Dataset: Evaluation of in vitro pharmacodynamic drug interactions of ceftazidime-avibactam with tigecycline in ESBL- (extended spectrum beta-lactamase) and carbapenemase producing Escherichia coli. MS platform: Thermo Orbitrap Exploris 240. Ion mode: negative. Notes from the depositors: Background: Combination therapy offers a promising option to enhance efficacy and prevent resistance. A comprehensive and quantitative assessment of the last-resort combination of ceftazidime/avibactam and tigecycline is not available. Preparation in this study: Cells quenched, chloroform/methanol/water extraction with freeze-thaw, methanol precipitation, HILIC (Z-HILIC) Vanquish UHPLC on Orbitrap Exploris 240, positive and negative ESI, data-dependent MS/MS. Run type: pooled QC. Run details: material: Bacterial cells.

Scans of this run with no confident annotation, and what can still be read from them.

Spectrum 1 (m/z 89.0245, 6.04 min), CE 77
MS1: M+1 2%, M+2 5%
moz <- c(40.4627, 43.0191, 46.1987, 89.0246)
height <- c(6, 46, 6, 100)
annotation <- c(NA, "C2H3O- (CH2O2 lost)", NA, "C3H5O3- precursor")
Annotation: Composition C3H5O3-; not identified further. A better scan would help confirm this.

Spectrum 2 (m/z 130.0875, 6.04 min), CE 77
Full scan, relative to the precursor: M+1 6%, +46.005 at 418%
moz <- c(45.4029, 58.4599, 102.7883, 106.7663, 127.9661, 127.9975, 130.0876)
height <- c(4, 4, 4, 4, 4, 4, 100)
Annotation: Composition C6H12NO2-; not identified further. A better scan would help confirm this.

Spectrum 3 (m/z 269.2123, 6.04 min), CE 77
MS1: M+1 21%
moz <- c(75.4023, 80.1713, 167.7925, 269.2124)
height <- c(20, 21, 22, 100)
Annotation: Composition C16H29O3-; not identified further. A better scan would help confirm this.

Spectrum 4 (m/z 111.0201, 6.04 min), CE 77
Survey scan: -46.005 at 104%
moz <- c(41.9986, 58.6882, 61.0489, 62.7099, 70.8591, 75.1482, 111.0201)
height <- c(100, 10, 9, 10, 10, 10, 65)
annotation <- c("CNO- (C3H3NO lost)", NA, NA, NA, NA, NA, "C4H3N2O2- precursor")
Annotation: Composition C4H3N2O2-; not identified further. A better scan would help confirm this.

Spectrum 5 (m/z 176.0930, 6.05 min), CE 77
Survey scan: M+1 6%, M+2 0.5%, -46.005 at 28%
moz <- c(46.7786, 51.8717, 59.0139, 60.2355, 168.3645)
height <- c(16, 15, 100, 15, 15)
annotation <- c(NA, NA, "C2H3O2-", NA, NA)
Annotation: Composition C7H14NO4-; not identified further. A better scan would help confirm this.

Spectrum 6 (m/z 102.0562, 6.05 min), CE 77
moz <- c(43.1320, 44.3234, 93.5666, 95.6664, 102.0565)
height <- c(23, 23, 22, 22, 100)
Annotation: Composition C4H8NO2-; not identified further. A better scan would help confirm this.

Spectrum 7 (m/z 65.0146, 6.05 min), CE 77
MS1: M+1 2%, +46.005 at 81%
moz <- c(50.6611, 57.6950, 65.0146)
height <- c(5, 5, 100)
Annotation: Tentative composition C3HN2-. A better scan would help confirm this.

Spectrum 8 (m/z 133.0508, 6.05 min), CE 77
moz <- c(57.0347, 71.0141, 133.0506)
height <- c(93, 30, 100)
annotation <- c("C3H5O- (C2H4O3 lost)", "C3H3O2- (C2H6O2 lost)", "C5H9O4- precursor")
Annotation: Composition C5H9O4-; not identified further. A better scan would help confirm this. The spectrum may be mixed.
Candidates, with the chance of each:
- 4-Hydroxy-2-butanone, CC(=O)CCO as [M+HCOO]-: 30%
- 2-(hydroxymethyl)-3-methoxypropanoic acid, COCC(CO)C(=O)O as [M-H]- (in silico): 5%
- none of these: 65%

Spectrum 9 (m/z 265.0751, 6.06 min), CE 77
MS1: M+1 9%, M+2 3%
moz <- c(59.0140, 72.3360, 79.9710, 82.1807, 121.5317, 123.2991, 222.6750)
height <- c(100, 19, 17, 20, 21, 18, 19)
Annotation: Tentative composition C10H17O6S-. A better scan would help confirm this. Much of the strong signal is not assigned to this ion.

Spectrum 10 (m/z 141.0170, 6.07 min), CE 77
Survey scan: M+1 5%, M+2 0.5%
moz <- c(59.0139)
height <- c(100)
annotation <- c("C2H3O2- (C2H3NaO2 lost)")
Annotation: Tentative composition C4H6NaO4-. This ion alone may not settle the call.

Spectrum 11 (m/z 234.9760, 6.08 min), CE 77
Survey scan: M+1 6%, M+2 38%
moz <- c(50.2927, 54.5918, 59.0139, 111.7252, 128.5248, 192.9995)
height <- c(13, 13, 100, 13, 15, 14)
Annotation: Likely inorganic or metal-containing ion. A better scan would help confirm this.

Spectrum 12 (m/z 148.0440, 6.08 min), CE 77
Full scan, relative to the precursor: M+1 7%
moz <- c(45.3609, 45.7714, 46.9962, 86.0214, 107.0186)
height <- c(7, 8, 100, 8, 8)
annotation <- c(NA, NA, "CH3S-", NA, NA)
Annotation: Ion C5H10NO2S-, likely [M-H]- of C5H11NO2S; structure open.
Candidates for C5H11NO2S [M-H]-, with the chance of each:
- Methionine, CSCCC(N)C(=O)O: 36%
- CCSC(=O)NCCO (in silico): 3%
- none of these: 61%

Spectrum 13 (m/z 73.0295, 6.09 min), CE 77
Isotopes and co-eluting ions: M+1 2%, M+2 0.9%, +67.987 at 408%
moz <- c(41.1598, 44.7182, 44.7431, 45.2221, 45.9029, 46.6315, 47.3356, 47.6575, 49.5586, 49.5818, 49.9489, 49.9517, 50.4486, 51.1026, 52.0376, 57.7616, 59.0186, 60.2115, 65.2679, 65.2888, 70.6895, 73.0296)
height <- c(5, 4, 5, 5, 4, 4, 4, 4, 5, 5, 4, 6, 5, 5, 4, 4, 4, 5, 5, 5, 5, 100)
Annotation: Tentative composition C3H5O2-.

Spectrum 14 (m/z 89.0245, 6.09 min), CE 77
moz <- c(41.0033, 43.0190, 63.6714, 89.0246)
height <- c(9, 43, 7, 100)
annotation <- c("C2HO- (CH4O2 lost)", "C2H3O- (CH2O2 lost)", NA, "C3H5O3- precursor")
Annotation: Composition C3H5O3-; not identified further.

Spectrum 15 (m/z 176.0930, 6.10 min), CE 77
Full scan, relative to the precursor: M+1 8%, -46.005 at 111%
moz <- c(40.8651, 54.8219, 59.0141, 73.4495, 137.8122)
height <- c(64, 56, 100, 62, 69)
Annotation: Composition C7H14NO4-; not identified further. A better scan would help confirm this. Much of the strong signal is not assigned to this ion.
